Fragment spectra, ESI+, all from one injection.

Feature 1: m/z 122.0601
strong (>30%): 61.0401 79.0180 [C5H3O+ (loss of C2H5N)] 79.0544 [C6H7+ (loss of HNCO)] 95.0491 [C6H7O+ (loss of HCN)] 105.0336 [C7H5O+ (loss of NH3)] 105.0699 122.0602 [precursor]
medium (5-30%): 67.0546 [C5H7+ (loss of C2HNO)] 70.0128 79.0565 81.0699 94.0652 [C6H8N+ (loss of CO)] 95.0855 96.0444 [C5H6NO+ (loss of C2H2)] 97.0077 100.0243 112.0394 118.0350
Identity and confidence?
Tentatively Benzamide, NC(=O)c1ccccc1 or a related isomer (C7H7NO, [M+H]+). Class: Benzene and substituted derivatives. Elutes at 0.1 min.
Structure candidates for C7H7NO [M+H]+, most likely first: Benzamide, NC(=O)c1ccccc1: 42%; something else: 58%

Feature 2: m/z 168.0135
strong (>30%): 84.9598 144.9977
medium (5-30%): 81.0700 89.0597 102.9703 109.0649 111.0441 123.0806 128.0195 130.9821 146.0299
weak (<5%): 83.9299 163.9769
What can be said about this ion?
No confident match or formula. Elutes at 0.3 min.

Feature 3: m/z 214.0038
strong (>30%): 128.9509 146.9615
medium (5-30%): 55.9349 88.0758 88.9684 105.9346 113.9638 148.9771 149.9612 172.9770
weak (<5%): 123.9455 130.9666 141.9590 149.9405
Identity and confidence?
Reads as inorganic or metal-containing ion. Elutes at 0.3 min.

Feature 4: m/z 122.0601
strong (>30%): 61.0400 79.0180 [C5H3O+ (loss of C2H5N)] 79.0544 [C6H7+ (loss of HNCO)] 95.0491 [C6H7O+ (loss of HCN)] 105.0335 [C7H5O+ (loss of NH3)] 122.0602 [precursor]
medium (5-30%): 62.9294 67.0545 [C5H7+ (loss of C2HNO)] 70.0128 81.0701 88.0231 95.0464 95.0857 96.0444 [C5H6NO+ (loss of C2H2)] 97.0075 100.0243 105.0698 106.0371
What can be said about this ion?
Tentatively Benzamide, NC(=O)c1ccccc1 or a related isomer (C7H7NO, [M+H]+). Class: Benzene and substituted derivatives. Elutes at 1.0 min.
Structure candidates for C7H7NO [M+H]+, most likely first: Benzamide, NC(=O)c1ccccc1: 42%; something else: 58%

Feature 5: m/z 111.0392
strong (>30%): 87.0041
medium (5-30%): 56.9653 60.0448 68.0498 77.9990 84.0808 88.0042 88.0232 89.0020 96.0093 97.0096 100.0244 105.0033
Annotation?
Small ions: 60.0448 C2H6NO+. Elutes at 4.1 min.

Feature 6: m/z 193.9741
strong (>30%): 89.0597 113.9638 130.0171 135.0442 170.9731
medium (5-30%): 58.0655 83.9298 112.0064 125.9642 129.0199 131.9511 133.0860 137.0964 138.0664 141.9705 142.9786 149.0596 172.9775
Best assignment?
Unknown. Elutes at 4.6 min.

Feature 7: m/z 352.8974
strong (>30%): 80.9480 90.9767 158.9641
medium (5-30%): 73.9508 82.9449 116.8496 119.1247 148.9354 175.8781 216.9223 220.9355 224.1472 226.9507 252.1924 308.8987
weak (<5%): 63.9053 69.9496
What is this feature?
Reads as inorganic or metal-containing ion. Elutes at 5.1 min.

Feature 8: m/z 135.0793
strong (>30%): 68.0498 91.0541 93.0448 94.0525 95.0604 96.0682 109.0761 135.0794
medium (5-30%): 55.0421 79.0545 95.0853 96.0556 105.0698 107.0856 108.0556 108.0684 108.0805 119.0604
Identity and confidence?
Losses from the precursor: HCN to 108.0684, CO to 107.0856. Small ions: 119.0604 C7H7N2+, 108.0556 C5H6N3+, 107.0856 C8H11+, 105.0698 C8H9+, 96.0556 C4H6N3+, 95.0853 C7H11+, 95.0604 C5H7N2+, 93.0448 C5H5N2+, 91.0541 C7H7+, 79.0545 C6H7+, 68.0498 C4H6N+. Often a marker: 91.0541 (benzyl or tropylium); isomers are possible. Elutes at 6.7 min.

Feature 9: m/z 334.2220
strong (>30%): 57.0703 [C4H9+] 59.0496 [C3H7O+] 71.0858 [C5H11+] 90.9767 97.0648 [C6H9O+] 158.9639
medium (5-30%): 55.0547 [C4H7+] 69.0701 [C5H9+] 85.0649 [C5H9O+] 85.1013 [C6H13+] 99.0440 [C5H7O2+] 101.0598 [C5H9O2+] 111.0804 [C7H11O+] 113.0599 [C6H9O2+] 115.0755 [C6H11O2+] 123.0806 [C8H11O+] 131.0700 [C6H11O3+] 226.9517
Annotation?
Ion formula probably C16H32NO6+. The call may need more than this one scan. Elutes at 7.1 min.

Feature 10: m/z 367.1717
strong (>30%): 123.0418 [C5H8NaO2+] 137.0576 [C6H10NaO2+] 237.1094 [C11H18NaO4+] 367.1728 [precursor]
medium (5-30%): 65.0006 [C2H2NaO+] 75.9804 84.0163 90.9766 136.8945 179.0678 [C8H12NaO3+] 181.0834 [C8H14NaO3+] 193.0839 [C9H14NaO3+] 209.0787 [C9H14NaO4+] 238.8495 249.3127 293.1359 [C14H22NaO5+ (loss of C3H6O2)] 361.6958
Best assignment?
Ion formula probably C17H28NaO7+. Elutes at 8.3 min.

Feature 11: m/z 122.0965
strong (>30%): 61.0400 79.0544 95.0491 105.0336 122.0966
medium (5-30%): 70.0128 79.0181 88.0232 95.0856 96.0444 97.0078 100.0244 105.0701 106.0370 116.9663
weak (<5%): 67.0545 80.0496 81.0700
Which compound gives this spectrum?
Ion formula probably C8H12N+. The call may need more than this one scan. Elutes at 9.4 min.

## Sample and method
Sample metadata: blank injection
